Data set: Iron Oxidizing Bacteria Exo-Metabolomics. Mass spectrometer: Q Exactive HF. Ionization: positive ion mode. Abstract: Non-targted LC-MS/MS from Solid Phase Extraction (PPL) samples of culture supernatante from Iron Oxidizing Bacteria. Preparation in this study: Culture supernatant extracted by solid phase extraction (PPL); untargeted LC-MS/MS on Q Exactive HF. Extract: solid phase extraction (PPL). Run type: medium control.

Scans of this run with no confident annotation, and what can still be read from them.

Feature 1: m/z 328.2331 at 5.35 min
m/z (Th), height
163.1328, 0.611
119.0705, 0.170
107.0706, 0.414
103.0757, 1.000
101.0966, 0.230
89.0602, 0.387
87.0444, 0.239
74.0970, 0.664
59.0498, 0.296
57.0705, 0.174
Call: Best ion formula, uncertain: C14H34NO7+. This spectrum alone may not be enough to confirm it. Estimated probability 0.69.
Fragment ions: 57.0705 C4H9+ | 59.0498 C3H7O+ | 87.0444 C4H7O2+ | 89.0602 C4H9O2+ | 101.0966 C6H13O+ | 103.0757 C5H11O2+ | 107.0706 C4H11O3+ | 119.0705 C5H11O3+ | 163.1328 C8H19O3+ (C6H15NO4 lost)

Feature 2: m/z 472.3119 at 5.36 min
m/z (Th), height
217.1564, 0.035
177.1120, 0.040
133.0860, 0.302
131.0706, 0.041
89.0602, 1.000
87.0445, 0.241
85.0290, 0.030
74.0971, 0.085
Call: C21H46NO10+; most likely C21H42O10 as [M+NH4]+. No structure assigned. Likely class: Organooxygen compounds. Estimated probability 0.89.
Possible structures for C21H42O10 [M+NH4]+ (probability): 8% C=C(C)OCCOCCOCCOCCOCCOCCOCCOCCOCCO (in silico) | 4% CC1(C)OCCOCCOCCOCCOCCOCCOCCOCCOCCO1 (in silico) | 88% something else
Fragment ions: 87.0445 C4H7O2+ | 89.0602 C4H9O2+ | 131.0706 C6H11O3+ | 133.0860 C6H13O3+ | 177.1120 C8H17O4+

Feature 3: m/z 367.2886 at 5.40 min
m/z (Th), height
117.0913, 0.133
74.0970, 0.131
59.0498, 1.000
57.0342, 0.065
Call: By mass alone: 117.0913 C6H13O2+, 74.0970 C4H12N+, 59.0498 C3H7O+, 57.0342 C3H5O+. No confident formula. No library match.

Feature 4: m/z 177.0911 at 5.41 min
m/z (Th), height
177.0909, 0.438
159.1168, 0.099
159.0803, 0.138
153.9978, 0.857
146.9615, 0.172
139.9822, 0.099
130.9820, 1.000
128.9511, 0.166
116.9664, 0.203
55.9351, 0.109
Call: Best ion formula, uncertain: C11H13O2+. Some main peaks are unassigned, so the spectrum may be mixed.

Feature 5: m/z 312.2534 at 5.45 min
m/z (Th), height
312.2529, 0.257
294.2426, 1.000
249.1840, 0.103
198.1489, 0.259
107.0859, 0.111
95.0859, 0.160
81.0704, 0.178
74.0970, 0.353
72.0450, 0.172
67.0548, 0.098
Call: The ion is C18H34NO3+. Estimated probability 1.00.
Possible structures for C18H30O3 [M+NH4]+ (probability): 12% 8-(5-hexylfuran-2-yl)octanoic acid, CCCCCCc1ccc(CCCCCCCC(=O)O)o1 | 88% something else
Fragment ions: 67.0548 C5H7+ | 72.0450 C3H6NO+ | 74.0970 C4H12N+ | 81.0704 C6H9+ | 95.0859 C7H11+ | 107.0859 C8H11+ | 198.1489 C11H20NO2+ (C7H14O lost) | 312.2529 C18H34NO3+ precursor

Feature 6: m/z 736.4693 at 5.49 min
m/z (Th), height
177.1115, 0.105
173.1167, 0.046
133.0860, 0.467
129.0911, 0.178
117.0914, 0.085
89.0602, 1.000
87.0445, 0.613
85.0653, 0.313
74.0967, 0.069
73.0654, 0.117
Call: Best ion formula, uncertain: C33H70NO16+. Estimated probability 0.68.
Possible structures for C33H66O16 [M+NH4]+ (probability): 27% C=CCOCCOCCOCCOCCOCCOCCOCCOCCOCCOCCOCCOCCOCCOCCOCCO | 3% C=C(C)OCCOCCOCCOCCOCCOCCOCCOCCOCCOCCOCCOCCOCCOCCOCCO (in silico) | 70% something else
Fragment ions: 73.0654 C4H9O+ | 85.0653 C5H9O+ | 87.0445 C4H7O2+ | 89.0602 C4H9O2+ | 117.0914 C6H13O2+ | 129.0911 C7H13O2+ | 133.0860 C6H13O3+

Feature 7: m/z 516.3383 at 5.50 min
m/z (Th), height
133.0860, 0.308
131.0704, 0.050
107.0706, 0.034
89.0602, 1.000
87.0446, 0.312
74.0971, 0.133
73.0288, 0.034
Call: Best ion formula, uncertain: C23H50NO11+. Estimated probability 0.67.
Possible structures for C23H46O11 [M+NH4]+ (probability): 14% C=CCOCCOCCOCCOCCOCCOCCOCCOCCOCCOCCO | 7% C=C(C)OCCOCCOCCOCCOCCOCCOCCOCCOCCOCCO (in silico) | 79% something else
Fragment ions: 87.0446 C4H7O2+ | 89.0602 C4H9O2+ | 131.0704 C6H11O3+ | 133.0860 C6H13O3+

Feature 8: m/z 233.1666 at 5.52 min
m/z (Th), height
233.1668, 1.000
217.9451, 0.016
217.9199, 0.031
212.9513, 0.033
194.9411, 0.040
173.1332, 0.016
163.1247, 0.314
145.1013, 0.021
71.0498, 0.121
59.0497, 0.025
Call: By mass alone: 173.1332 C13H17+, 145.1013 C11H13+, 71.0498 C4H7O+, 59.0497 C3H7O+. No confident formula. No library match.

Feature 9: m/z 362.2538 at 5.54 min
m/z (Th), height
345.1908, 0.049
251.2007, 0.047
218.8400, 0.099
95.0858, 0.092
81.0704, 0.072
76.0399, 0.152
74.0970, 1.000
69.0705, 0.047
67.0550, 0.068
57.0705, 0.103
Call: Best ion formula, uncertain: C18H36NO6+. Estimated probability 0.81.
Fragment ions: 57.0705 C4H9+ | 67.0550 C5H7+ | 69.0705 C5H9+ | 74.0970 C4H12N+ | 76.0399 C2H6NO2+ | 81.0704 C6H9+ | 95.0858 C7H11+ | 251.2007 C16H27O2+ (C2H9NO4 lost)

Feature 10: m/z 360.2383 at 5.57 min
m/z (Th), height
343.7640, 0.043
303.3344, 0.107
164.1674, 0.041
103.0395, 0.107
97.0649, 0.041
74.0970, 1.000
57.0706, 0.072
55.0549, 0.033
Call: Best ion formula, uncertain: C18H34NO6+. Estimated probability 0.81.
Fragment ions: 57.0706 C4H9+ | 74.0970 C4H12N+ | 97.0649 C6H9O+ | 103.0395 C4H7O3+

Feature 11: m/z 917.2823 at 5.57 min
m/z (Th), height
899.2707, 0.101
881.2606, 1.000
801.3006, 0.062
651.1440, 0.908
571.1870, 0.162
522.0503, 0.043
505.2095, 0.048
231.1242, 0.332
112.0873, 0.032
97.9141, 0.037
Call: Best ion formula, uncertain: C40H45N12O10S2+.

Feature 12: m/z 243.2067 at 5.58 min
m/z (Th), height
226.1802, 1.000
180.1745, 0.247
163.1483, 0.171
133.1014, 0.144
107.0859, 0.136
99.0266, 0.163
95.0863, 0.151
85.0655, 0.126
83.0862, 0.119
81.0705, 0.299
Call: C13H27N2O2+; most likely C13H26N2O2 as [M+H]+. No structure assigned. Likely class: Fatty Acyls. Estimated probability 0.83.
Possible structures for C13H26N2O2 [M+H]+ (probability): 39% tridecanediamide, NC(=O)CCCCCCCCCCCC(N)=O | 61% something else
Fragment ions: 81.0705 C6H9+ (C7H18N2O2 lost) | 83.0862 C6H11+ (C7H16N2O2 lost) | 85.0655 C5H9O+ (C8H18N2O lost) | 95.0863 C7H11+ (C6H16N2O2 lost) | 107.0859 C8H11+ (C5H16N2O2 lost) | 133.1014 C10H13+ (C3H14N2O2 lost) | 163.1483 C12H19+ (CH8N2O2 lost) | 180.1745 C12H22N+ (CH5NO2 lost) | 226.1802 C13H24NO2+ (NH3 lost)

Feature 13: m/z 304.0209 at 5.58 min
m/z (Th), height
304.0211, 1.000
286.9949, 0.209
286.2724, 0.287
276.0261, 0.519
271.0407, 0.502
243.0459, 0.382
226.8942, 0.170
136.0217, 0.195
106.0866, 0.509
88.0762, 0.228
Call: Neutral losses: NH3 to 286.9949, CO to 276.0261. By mass alone: 88.0762 C4H10NO+. No confident formula. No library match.

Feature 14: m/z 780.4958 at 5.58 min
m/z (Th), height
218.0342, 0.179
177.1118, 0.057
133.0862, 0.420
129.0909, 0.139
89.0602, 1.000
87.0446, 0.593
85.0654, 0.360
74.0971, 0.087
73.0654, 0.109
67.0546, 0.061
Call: C35H74NO17+; most likely C35H70O17 as [M+NH4]+. No structure assigned. Estimated probability 0.84.
Possible structures for C35H70O17 [M+NH4]+ (probability): 30% C=CCOCCOCCOCCOCCOCCOCCOCCOCCOCCOCCOCCOCCOCCOCCOCCOCCO | 70% something else
Fragment ions: 67.0546 C5H7+ | 73.0654 C4H9O+ | 85.0654 C5H9O+ | 87.0446 C4H7O2+ | 89.0602 C4H9O2+ | 129.0909 C7H13O2+ | 133.0862 C6H13O3+

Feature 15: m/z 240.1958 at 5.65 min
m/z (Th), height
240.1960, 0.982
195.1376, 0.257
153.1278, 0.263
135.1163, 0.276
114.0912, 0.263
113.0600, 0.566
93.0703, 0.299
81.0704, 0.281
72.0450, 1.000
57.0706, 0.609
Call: Best ion formula, uncertain: C14H26NO2+. Another ion of the same compound would help confirm this. Estimated probability 0.65.
Fragment ions: 57.0706 C4H9+ (C10H17NO2 lost) | 72.0450 C3H6NO+ (C11H20O lost) | 81.0704 C6H9+ (C8H17NO2 lost) | 93.0703 C7H9+ (C7H17NO2 lost) | 113.0600 C6H9O2+ (C8H17N lost) | 114.0912 C6H12NO+ (C8H14O lost) | 153.1278 C10H17O+ (C4H9NO lost) | 240.1960 C14H26NO2+ precursor

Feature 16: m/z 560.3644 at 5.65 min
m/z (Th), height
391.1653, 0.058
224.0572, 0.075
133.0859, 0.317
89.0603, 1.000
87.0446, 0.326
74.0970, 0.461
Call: By mass alone: 89.0603 C4H9O2+, 87.0446 C4H7O2+, 74.0970 C4H12N+. Possible markers: 89.0603 (polyethylene glycol unit). No confident formula. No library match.

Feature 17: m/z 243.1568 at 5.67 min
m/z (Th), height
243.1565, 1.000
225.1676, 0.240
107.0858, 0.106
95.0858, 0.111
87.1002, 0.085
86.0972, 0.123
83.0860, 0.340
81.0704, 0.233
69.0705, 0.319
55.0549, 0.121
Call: No confident formula. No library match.

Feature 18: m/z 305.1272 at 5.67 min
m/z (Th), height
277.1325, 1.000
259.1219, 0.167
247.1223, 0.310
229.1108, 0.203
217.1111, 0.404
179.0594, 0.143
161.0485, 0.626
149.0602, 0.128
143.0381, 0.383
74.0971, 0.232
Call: Neutral losses: CO to 277.1325, CH2O2 to 259.1219. By mass alone: 74.0971 C4H12N+. No confident formula. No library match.

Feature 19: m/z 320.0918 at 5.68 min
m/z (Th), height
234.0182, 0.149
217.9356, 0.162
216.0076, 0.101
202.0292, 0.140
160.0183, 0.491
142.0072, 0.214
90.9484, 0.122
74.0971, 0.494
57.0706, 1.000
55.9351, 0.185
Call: By mass alone: 74.0971 C4H12N+. No confident formula. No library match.

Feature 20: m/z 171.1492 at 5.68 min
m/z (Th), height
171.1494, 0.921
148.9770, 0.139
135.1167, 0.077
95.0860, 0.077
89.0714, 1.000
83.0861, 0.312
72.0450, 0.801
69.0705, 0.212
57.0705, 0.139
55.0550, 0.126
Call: [M+H]+ of C9H18N2O; a weak lead is 3-Cyclohexyl-1,1-dimethylurea, CN(C)C(=O)NC1CCCCC1 or something close to it. Estimated probability 0.55.
Possible structures for C9H18N2O [M+H]+ (probability): 29% 3-Cyclohexyl-1,1-dimethylurea, CN(C)C(=O)NC1CCCCC1 | 71% something else
Fragment ions: 55.0550 C4H7+ (C5H12N2O lost) | 57.0705 C4H9+ (C5H10N2O lost) | 69.0705 C5H9+ (C4H10N2O lost) | 72.0450 C3H6NO+ (C6H13N lost) | 83.0861 C6H11+ (C3H8N2O lost) | 89.0714 C3H9N2O+ (C6H10 lost) | 95.0860 C7H11+ (C2H8N2O lost) | 171.1494 C9H19N2O+ precursor

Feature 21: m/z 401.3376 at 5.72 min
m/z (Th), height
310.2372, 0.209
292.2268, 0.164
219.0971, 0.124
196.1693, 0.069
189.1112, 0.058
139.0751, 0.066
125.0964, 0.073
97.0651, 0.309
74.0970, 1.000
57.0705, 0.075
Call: Candidate ion formulas, none certain: C22H45N2O4+ (49% of fragment height). If right, neutral C22H44N2O4, [M+H]+. Assuming C22H45N2O4+: fragments: 196.1693 C12H22NO+, 139.0751 C8H11O2+, 125.0964 C8H13O+, 97.0651 C6H9O+, 74.0970 C4H12N+, 57.0705 C4H9+. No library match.

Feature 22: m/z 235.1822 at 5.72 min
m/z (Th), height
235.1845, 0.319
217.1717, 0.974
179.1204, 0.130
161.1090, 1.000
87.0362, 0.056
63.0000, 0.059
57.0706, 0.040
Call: C12H28O2P+; most likely C12H27O2P as [M+H]+. No structure assigned. Estimated probability 0.81.
Fragment ions: 179.1204 C8H20O2P+ (C4H8 lost) | 235.1845 C12H28O2P+ precursor

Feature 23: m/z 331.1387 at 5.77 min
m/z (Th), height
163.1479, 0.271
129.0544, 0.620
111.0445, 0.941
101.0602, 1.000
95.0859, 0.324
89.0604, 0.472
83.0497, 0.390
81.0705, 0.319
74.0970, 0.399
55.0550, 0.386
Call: Best ion formula, uncertain: C15H23O8+. Estimated probability 0.86.
Fragment ions: 55.0550 C4H7+ | 81.0705 C6H9+ | 83.0497 C5H7O+ | 89.0604 C4H9O2+ | 95.0859 C7H11+ | 101.0602 C5H9O2+ | 111.0445 C6H7O2+ | 129.0544 C6H9O3+ | 163.1479 C12H19+ (C3H4O8 lost)

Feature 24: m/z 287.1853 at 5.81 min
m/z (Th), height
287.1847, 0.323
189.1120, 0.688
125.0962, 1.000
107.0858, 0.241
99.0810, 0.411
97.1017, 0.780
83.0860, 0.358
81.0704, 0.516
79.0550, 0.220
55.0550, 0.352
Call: Best ion formula, uncertain: C15H27O5+. Estimated probability 0.76.
Fragment ions: 55.0550 C4H7+ | 79.0550 C6H7+ | 81.0704 C6H9+ | 83.0860 C6H11+ | 97.1017 C7H13+ (C8H14O5 lost) | 99.0810 C6H11O+ (C9H16O4 lost) | 107.0858 C8H11+ (C7H16O5 lost) | 125.0962 C8H13O+ (C7H14O4 lost) | 189.1120 C9H17O4+ (C6H10O lost) | 287.1847 C15H27O5+ precursor

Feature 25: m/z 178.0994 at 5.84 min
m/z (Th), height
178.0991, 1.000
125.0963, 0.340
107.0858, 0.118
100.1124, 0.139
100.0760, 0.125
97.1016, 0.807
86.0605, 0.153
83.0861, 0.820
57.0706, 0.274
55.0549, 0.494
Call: C8H17ClNO+; most likely C8H16ClNO as [M+H]+. No structure assigned. Estimated probability 0.89.
Possible structures for C8H16ClNO [M+H]+ (probability): 34% 8-chlorooctanamide, NC(=O)CCCCCCCCl | 6% 3-chlorooctanamide, CCCCCC(Cl)CC(N)=O | 60% something else
Fragment ions: 55.0549 C4H7+ (C4H10ClNO lost) | 57.0706 C4H9+ (C4H8ClNO lost) | 83.0861 C6H11+ (C2H6ClNO lost) | 86.0605 C4H8NO+ (C4H9Cl lost) | 97.1016 C7H13+ (CH4ClNO lost) | 100.0760 C5H10NO+ (C3H7Cl lost) | 100.1124 C6H14N+ (C2H3ClO lost) | 178.0991 C8H17ClNO+ precursor

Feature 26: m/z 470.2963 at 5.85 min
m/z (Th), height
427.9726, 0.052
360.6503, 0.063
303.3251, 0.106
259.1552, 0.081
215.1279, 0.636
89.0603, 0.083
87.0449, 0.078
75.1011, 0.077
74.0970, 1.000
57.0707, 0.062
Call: By mass alone: 89.0603 C4H9O2+, 74.0970 C4H12N+. No confident formula. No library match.

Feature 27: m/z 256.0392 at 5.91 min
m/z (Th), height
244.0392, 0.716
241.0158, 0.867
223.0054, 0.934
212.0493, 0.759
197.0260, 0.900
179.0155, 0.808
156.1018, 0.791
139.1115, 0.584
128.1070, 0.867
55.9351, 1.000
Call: Neutral losses: CO2 to 212.0493. No confident formula. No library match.

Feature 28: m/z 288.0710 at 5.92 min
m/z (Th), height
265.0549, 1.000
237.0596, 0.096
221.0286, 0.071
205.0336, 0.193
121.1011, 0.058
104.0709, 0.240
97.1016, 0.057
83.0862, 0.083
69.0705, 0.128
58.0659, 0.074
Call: By mass alone: 104.0709 C4H10NO2+, 83.0862 C6H11+, 69.0705 C5H9+. No confident formula. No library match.

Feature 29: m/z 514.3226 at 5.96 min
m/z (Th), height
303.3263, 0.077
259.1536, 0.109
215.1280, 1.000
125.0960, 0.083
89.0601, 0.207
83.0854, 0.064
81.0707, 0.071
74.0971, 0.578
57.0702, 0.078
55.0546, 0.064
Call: Candidate ion formulas, none certain: C23H48NO11+ (61% of fragment height). Assuming C23H48NO11+: assigned ions: 215.1280 C11H19O4+, 125.0960 C8H13O+, 89.0601 C4H9O2+, 83.0854 C6H11+, 81.0707 C6H9+, 57.0702 C4H9+, 55.0546 C4H7+. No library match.

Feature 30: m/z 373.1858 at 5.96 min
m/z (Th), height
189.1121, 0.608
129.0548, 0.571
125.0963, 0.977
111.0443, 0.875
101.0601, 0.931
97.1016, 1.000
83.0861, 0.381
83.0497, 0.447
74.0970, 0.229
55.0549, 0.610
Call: By mass alone: 129.0548 C6H9O3+, 125.0963 C8H13O+, 111.0443 C6H7O2+, 101.0601 C5H9O2+, 97.1016 C7H13+, 83.0861 C6H11+, 83.0497 C5H7O+, 74.0970 C4H12N+. No confident formula. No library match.

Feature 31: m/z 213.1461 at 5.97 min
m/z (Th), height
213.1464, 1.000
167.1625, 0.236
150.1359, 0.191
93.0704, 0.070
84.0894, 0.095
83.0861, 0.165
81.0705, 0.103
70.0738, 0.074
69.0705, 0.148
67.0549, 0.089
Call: No confident formula. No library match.

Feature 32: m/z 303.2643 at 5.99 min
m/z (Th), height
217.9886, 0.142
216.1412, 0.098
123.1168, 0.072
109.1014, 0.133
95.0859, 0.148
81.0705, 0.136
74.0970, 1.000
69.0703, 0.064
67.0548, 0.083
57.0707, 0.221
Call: Best ion formula, uncertain: C16H35N2O3+. Another ion of the same compound would help confirm this. Estimated probability 0.85.
Fragment ions: 57.0707 C4H9+ | 67.0548 C5H7+ | 69.0703 C5H9+ | 74.0970 C4H12N+ | 81.0705 C6H9+ | 95.0859 C7H11+ | 109.1014 C8H13+ (C8H22N2O3 lost) | 123.1168 C9H15+ (C7H20N2O3 lost)

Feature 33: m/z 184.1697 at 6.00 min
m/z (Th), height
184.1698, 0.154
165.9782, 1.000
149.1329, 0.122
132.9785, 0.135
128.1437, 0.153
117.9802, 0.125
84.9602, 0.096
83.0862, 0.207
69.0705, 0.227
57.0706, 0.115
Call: The ion is C11H22NO+.

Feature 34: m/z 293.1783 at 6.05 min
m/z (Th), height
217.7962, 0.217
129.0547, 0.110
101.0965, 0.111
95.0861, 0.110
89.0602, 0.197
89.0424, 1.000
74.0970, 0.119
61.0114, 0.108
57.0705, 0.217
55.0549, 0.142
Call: By mass alone: 101.0965 C6H13O+, 95.0861 C7H11+, 89.0602 C4H9O2+, 74.0970 C4H12N+, 57.0705 C4H9+. Possible markers: 89.0602 (polyethylene glycol unit). No confident formula. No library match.
